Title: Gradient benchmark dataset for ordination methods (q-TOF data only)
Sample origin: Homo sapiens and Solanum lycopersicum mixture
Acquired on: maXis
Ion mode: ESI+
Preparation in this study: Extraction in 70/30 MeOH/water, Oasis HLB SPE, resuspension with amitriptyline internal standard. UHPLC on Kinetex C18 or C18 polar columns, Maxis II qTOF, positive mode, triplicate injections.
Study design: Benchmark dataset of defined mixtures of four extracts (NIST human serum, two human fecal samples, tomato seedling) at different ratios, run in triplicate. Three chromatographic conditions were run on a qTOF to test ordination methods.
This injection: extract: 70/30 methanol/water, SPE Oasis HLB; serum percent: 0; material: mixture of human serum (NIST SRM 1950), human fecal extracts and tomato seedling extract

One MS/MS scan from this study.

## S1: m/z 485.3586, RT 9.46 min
121.0963	20
159.1195	17
161.1262	17
185.1358	24
187.0433	17
319.2601	18	C19H36NaO2+ (loss of C10H14O2)
321.2749	409	C19H38NaO2+ (loss of C10H12O2)
322.2791	122
323.2912	24	C19H40NaO2+ (loss of C10H10O2)
338.1967	17
355.2148	82
356.2146	22
373.2219	21
374.2404	21
483.3493	24
485.3588	999	C29H50NaO4+ precursor
Interpretation: Best ion formula, uncertain: C29H50NaO4+. Another ion of the same compound would help confirm this.
